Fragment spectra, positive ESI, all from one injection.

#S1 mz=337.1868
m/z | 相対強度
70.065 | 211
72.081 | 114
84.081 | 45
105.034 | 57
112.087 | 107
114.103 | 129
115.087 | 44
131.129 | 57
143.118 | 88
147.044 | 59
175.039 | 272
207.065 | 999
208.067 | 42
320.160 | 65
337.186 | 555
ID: Likely Sinapoylagmatine, COc1cc(C=CC(=O)NCCCCN=C(N)N)cc(OC)c1O or a close isomer (C16H24N4O4, [M+H]+). Confidence 0.90. It comes off at 154 s.
Possible structures for C16H24N4O4 [M+H]+ (probability): Sinapoylagmatine, COc1cc(C=CC(=O)NCCCCN=C(N)N)cc(OC)c1O (33%); none of these (67%)
Assigned peaks: 337.186 = C16H25N4O4+ precursor; 320.160 = C16H22N3O4+; 207.065 = C11H11O4+; 175.039 = C10H7O3+; 147.044 = C9H7O2+; 143.118 = C7H15N2O+; 131.129 = C5H15N4+; 115.087 = C5H11N2O+; 114.103 = C5H12N3+; 112.087 = C5H10N3+; 105.034 = C7H5O+; 84.081 = C5H10N+; 72.081 = C4H10N+; 70.065 = C4H8N+

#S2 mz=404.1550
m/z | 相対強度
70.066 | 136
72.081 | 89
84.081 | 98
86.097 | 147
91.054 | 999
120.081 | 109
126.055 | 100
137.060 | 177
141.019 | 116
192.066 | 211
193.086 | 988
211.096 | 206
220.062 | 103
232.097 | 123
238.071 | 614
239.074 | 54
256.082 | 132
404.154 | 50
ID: Tentative composition C17H26NO10+. Confidence 0.70. It comes off at 159 s.
Assigned peaks: 404.154 = C17H26NO10+ precursor; 256.082 = C11H14NO6+; 238.071 = C11H12NO5+; 211.096 = C11H15O4+; 193.086 = C11H13O3+; 192.066 = C10H10NO3+; 141.019 = C6H5O4+; 137.060 = C8H9O2+; 126.055 = C6H8NO2+; 120.081 = C8H10N+; 91.054 = C7H7+; 86.097 = C5H12N+; 84.081 = C5H10N+; 72.081 = C4H10N+; 70.066 = C4H8N+

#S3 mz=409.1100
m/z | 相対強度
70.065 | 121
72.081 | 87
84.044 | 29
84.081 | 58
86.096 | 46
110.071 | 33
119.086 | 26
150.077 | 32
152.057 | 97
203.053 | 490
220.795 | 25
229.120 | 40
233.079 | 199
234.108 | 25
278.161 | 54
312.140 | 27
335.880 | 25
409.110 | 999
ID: Mass differences fit C6H8O6 to 233.079. Fragments with one fitting formula: 119.086 C9H11+, 110.071 C5H8N3+, 86.096 C5H12N+, 84.081 C5H10N+, 84.044 C4H6NO+, 72.081 C4H10N+, 70.065 C4H8N+. Tentative formulas, best first: C15H17N6O8+ (score 0.43, explains 77%). It comes off at 159 s.

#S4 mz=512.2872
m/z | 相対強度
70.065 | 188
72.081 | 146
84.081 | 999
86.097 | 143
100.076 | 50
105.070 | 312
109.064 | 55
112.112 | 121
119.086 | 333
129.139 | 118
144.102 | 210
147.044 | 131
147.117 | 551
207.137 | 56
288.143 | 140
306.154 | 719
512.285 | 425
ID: Fragments with one fitting formula: 147.117 C11H15+, 144.102 C7H14NO2+, 129.139 C7H17N2+, 119.086 C9H11+, 112.112 C7H14N+, 109.064 C7H9O+, 105.070 C8H9+, 86.097 C5H12N+, 84.081 C5H10N+, 72.081 C4H10N+, 70.065 C4H8N+. It comes off at 164 s.

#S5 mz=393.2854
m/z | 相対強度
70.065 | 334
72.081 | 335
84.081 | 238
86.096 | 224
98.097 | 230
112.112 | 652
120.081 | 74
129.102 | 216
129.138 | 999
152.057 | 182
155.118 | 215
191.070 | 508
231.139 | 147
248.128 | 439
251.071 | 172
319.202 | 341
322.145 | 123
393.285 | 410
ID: Ion C21H37N4O3+, likely [M+H]+ of C21H36N4O3; structure open. Confidence 0.89. It comes off at 162 s.
Possible structures for C21H36N4O3 [M+H]+ (probability): COc1ccc(C=CC(=O)NCCCNCCCCNCCCN)cc1OC (in silico) (15%); none of these (85%)
Assigned peaks: 393.285 = C21H37N4O3+ precursor; 319.202 = C18H27N2O3+; 248.128 = C14H18NO3+; 231.139 = C15H19O2+; 191.070 = C11H11O3+; 155.118 = C8H15N2O+; 152.057 = C7H8N2O2+•; 129.138 = C7H17N2+; 129.102 = C6H13N2O+; 120.081 = C8H10N+; 112.112 = C7H14N+; 98.097 = C6H12N+; 86.096 = C5H12N+; 84.081 = C5H10N+; 72.081 = C4H10N+; 70.065 = C4H8N+

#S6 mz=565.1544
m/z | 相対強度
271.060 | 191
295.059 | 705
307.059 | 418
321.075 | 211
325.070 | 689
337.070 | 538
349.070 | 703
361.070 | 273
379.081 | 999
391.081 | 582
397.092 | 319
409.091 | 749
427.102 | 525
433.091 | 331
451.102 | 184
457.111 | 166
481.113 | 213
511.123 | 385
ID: The ion is C26H29O14+. Confidence 1.00. It comes off at 160 s.
Assigned peaks: 511.123 = C26H23O11+; 481.113 = C25H21O10+; 457.111 = C23H21O10+; 451.102 = C24H19O9+; 433.091 = C24H17O8+; 427.102 = C22H19O9+; 397.092 = C21H17O8+; 337.070 = C19H13O6+; 325.070 = C18H13O6+; 321.075 = C19H13O5+; 307.059 = C18H11O5+; 295.059 = C17H11O5+; 271.060 = C15H11O5+

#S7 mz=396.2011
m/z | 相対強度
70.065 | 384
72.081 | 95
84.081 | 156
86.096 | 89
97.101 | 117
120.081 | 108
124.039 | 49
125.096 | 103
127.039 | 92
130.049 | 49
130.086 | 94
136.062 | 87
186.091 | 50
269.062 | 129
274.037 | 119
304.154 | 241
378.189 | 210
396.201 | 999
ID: Tentative composition C20H30NO7+. Confidence 0.73. It comes off at 162 s.
Assigned peaks: 396.201 = C20H30NO7+ precursor; 304.154 = C17H22NO4+; 186.091 = C12H12NO+; 130.086 = C6H12NO2+; 130.049 = C5H8NO3+; 127.039 = C6H7O3+; 125.096 = C8H13O+; 124.039 = C6H6NO2+; 120.081 = C8H10N+; 97.101 = C7H13+; 86.096 = C5H12N+; 84.081 = C5H10N+; 72.081 = C4H10N+; 70.065 = C4H8N+

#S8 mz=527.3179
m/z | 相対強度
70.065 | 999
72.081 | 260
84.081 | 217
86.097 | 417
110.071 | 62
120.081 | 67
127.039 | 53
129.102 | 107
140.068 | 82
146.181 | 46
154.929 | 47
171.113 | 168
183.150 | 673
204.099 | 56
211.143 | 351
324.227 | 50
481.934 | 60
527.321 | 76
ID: [M+H]+ of C24H42N6O7; a weak lead is CC(C)CC(NC(=O)CNC(=O)C(CC(C)C)NC(=O)C1CCCN1)C(=O)NCC(=O)NC(C)C(=O)O or something close to it. Confidence 0.52. It comes off at 155 s.
Assigned peaks: 527.321 = C24H43N6O7+ precursor; 324.227 = C17H30N3O3+; 211.143 = C11H19N2O2+; 183.150 = C10H19N2O+; 171.113 = C8H15N2O2+; 129.102 = C6H13N2O+; 127.039 = C6H7O3+; 120.081 = C8H10N+; 110.071 = C5H8N3+; 86.097 = C5H12N+; 84.081 = C5H10N+; 72.081 = C4H10N+; 70.065 = C4H8N+

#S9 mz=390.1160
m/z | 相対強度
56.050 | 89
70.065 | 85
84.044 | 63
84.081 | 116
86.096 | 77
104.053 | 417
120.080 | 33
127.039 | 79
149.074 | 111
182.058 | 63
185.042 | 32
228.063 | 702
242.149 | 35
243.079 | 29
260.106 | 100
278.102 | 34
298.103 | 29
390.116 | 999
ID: Mass differences fit C6H10O5 to 228.063. Fragments with one fitting formula: 127.039 C6H7O3+, 86.096 C5H12N+, 84.081 C5H10N+, 84.044 C4H6NO+, 70.065 C4H8N+, 56.050 C3H6N+. It comes off at 154 s.

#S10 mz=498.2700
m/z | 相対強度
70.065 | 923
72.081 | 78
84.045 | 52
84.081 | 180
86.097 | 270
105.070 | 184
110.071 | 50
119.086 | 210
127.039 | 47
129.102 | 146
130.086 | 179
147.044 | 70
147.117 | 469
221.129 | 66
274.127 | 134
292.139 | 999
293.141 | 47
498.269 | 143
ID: Fragments with one fitting formula: 147.117 C11H15+, 130.086 C6H12NO2+, 129.102 C6H13N2O+, 119.086 C9H11+, 110.071 C5H8N3+, 105.070 C8H9+, 86.097 C5H12N+, 84.081 C5H10N+, 84.045 C4H6NO+, 72.081 C4H10N+, 70.065 C4H8N+. It comes off at 153 s.

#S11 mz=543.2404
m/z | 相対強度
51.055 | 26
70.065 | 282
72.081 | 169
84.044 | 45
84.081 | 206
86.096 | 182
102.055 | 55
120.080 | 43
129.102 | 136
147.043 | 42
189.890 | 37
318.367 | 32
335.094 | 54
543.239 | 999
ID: Fragments with one fitting formula: 120.080 C8H10N+, 102.055 C4H8NO2+, 86.096 C5H12N+, 84.081 C5H10N+, 84.044 C4H6NO+, 72.081 C4H10N+, 70.065 C4H8N+. It comes off at 153 s.

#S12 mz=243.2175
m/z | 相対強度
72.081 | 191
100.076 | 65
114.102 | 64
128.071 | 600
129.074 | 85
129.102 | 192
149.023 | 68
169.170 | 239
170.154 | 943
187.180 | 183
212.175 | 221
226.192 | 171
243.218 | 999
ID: Ion C12H27N4O+, likely [M+H]+ of C12H26N4O; structure open. Confidence 0.84. It comes off at 162 s.
Assigned peaks: 243.218 = C12H27N4O+ precursor; 212.175 = C11H22N3O+; 187.180 = C10H23N2O+; 170.154 = C10H20NO+; 169.170 = C10H21N2+; 129.102 = C6H13N2O+; 114.102 = C5H12N3+; 100.076 = C5H10NO+; 72.081 = C4H10N+

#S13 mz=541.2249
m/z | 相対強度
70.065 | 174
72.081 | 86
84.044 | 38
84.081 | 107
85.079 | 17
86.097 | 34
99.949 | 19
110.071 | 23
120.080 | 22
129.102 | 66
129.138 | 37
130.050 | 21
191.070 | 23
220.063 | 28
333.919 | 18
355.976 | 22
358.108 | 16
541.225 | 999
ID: Fragments with one fitting formula: 130.050 C5H8NO3+, 129.138 C7H17N2+, 129.102 C6H13N2O+, 120.080 C8H10N+, 110.071 C5H8N3+, 86.097 C5H12N+, 84.081 C5H10N+, 84.044 C4H6NO+, 72.081 C4H10N+, 70.065 C4H8N+. It comes off at 155 s.

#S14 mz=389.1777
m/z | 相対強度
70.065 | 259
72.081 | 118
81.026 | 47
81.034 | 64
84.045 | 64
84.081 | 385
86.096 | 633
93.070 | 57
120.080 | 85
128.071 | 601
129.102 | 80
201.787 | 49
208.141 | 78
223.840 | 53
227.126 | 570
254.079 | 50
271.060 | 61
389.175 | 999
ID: Mass differences fit C6H10O5 to 227.126. Fragments with one fitting formula: 129.102 C6H13N2O+, 128.071 C6H10NO2+, 120.080 C8H10N+, 93.070 C7H9+, 86.096 C5H12N+, 84.081 C5H10N+, 84.045 C4H6NO+, 81.034 C5H5O+, 72.081 C4H10N+, 70.065 C4H8N+. Tentative formulas, best first: C14H25N6O7+ (score 0.11, explains 83%). It comes off at 161 s.

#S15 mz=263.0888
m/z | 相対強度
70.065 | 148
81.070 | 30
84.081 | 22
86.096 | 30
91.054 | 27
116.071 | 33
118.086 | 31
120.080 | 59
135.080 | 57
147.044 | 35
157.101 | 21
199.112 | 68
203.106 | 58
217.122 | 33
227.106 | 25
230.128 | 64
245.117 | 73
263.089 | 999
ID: Fragments with one fitting formula: 135.080 C9H11O+, 120.080 C8H10N+, 118.086 C5H12NO2+, 116.071 C5H10NO2+, 91.054 C7H7+, 86.096 C5H12N+, 84.081 C5H10N+, 81.070 C6H9+, 70.065 C4H8N+. It comes off at 154 s.

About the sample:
Source given for the study: C57BL/6N
Instrument: Q Exactive
Latitude and longitude as deposited: 42.06 N, 87.67 W
Material: control food
Time: post stress
Method: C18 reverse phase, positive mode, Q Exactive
Extract: methanol-water (1:1)
Data set: ONR Primary - Stool
Keywords: sleep, GNPS, ONR, Stool, Metabolomics
Accession: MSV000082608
